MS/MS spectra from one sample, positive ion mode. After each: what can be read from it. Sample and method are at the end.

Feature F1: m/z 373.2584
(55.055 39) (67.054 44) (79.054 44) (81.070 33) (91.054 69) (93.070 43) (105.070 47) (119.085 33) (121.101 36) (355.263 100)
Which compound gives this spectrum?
Small ions: 121.101 C9H13+, 119.085 C9H11+, 105.070 C8H9+, 93.070 C7H9+, 91.054 C7H7+, 81.070 C6H9+, 79.054 C6H7+, 67.054 C5H7+, 55.055 C4H7+. Possible markers: 91.054 (benzyl or tropylium). Formula: undetermined. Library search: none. The spectrum may be mixed. RT = 62 s Collision energy 53.

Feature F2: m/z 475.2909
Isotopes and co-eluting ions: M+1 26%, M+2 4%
(70.065 100)[C4H8N+] (84.081 8)[C5H10N+] (86.096 5)[C5H12N+] (98.060 18)[C5H8NO+] (103.054 13)[C8H7+] (120.081 49)[C8H10N+] (217.134 57)[C13H17N2O+] (245.128 5)[C14H17N2O2+] (358.211 6) (475.293 67)[precursor]
Identity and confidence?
Likely formula C25H38N4O5 ([M+H]+, ion C25H39N4O5+). Likely class: Polypeptides. Confidence 0.83. RT = 96 s Collision energy 53.
Possible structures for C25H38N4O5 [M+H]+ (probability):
- CCC(C)C(NC(=O)C1CCCN1C(=O)C(N)Cc1ccccc1)C(=O)NC(C(=O)O)C(C)C, p=28%
- other, p=72%

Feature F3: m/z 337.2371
(55.055 39)[C4H7+] (67.055 49)[C5H7+] (79.054 44)[C6H7+] (81.070 37)[C6H9+] (85.866 34) (91.054 32)[C7H7+] (92.001 100) (126.104 31) (138.053 44) (305.055 37)
Annotation?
Likely formula C20H32O4 ([M+H]+, ion C20H33O4+). Confidence 0.70. The spectrum may be mixed. RT = 62 s Collision energy 53.
Possible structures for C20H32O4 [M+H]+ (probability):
- Prostaglandin A1, CCCCCC(O)C=CC1C=CC(=O)C1CCCCCCC(=O)O, p=10%
- other, p=90%

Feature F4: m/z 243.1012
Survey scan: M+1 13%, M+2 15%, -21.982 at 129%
(67.054 13)[C5H7+] (79.054 28)[C6H7+] (95.049 45)[C6H7O+] (103.054 20)[C8H7+] (105.045 15) (105.070 66)[C8H9+] (107.049 79)[C7H7O+] (123.044 96)[C7H7O2+] (133.065 100)[C9H9O+] (243.102 28)[precursor]
What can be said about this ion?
[M+H]+ of C15H14O3; best candidate, uncertain: Equol, Oc1ccc(C2COc3cc(O)ccc3C2)cc1. Confidence 0.61. RT = 106 s Collision energy 53.
Possible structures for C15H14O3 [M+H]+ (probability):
- Equol, Oc1ccc(C2COc3cc(O)ccc3C2)cc1, p=61%
- 3-(3-hydroxyphenyl)-3,4-dihydro-2H-1-benzopyran-7-ol, Oc1cccc(C2COc3cc(O)ccc3C2)c1, p=4%
- other, p=35%

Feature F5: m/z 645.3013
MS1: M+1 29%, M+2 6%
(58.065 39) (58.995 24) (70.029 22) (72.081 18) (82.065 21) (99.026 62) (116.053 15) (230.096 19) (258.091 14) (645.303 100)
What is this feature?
Small ions: 82.065 C5H8N+, 72.081 C4H10N+, 70.029 C3H4NO+, 58.065 C3H8N+. Formula: undetermined. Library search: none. RT = 370 s Collision energy 53.

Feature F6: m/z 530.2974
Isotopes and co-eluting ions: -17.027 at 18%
(91.054 29)[C7H7+] (92.000 33)[C4N2O+•] (92.006 17) (126.022 24) (128.062 15)[C10H8+•] (179.086 23)[C14H11+] (210.136 21) (495.258 22) (513.272 100)[C27H37N4O6+ loss of NH3] (530.298 16)[precursor]
What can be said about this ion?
Best ion formula, uncertain: C27H40N5O6+. Confidence 0.55. RT = 363 s Collision energy 53.

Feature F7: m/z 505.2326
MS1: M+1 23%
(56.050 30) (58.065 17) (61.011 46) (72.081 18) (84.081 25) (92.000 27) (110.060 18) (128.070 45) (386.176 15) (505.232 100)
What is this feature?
Small ions: 128.070 C6H10NO2+, 110.060 C6H8NO+, 84.081 C5H10N+, 72.081 C4H10N+, 58.065 C3H8N+, 56.050 C3H6N+. Possible markers: 84.081 (lysine or pipecolate immonium). Formula: undetermined. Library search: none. RT = 158 s Collision energy 53.

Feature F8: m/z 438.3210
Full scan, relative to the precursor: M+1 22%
(60.081 14)[C3H10N+] (67.054 38)[C5H7+] (79.054 17)[C6H7+] (81.070 21)[C6H9+] (85.028 12)[C4H5O2+] (91.054 27)[C7H7+] (92.003 24) (95.049 11)[C6H7O+] (95.086 16)[C7H11+] (438.322 100)[precursor]
Annotation?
Likely formula C25H43NO5 ([M+H]+, ion C25H44NO5+). Confidence 0.86. RT = 337 s Collision energy 53.

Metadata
Species: Mus musculus
Mass spectrometer: Thermo Q Exactive Orbitrap
Sample metadata: material: duodenum intestinal content; dose: 3 µg per mouse; time: 4 h after injection; treatment: intracerebroventricular leptin; treatment group: Leptin; sample source: Intestinal content
Data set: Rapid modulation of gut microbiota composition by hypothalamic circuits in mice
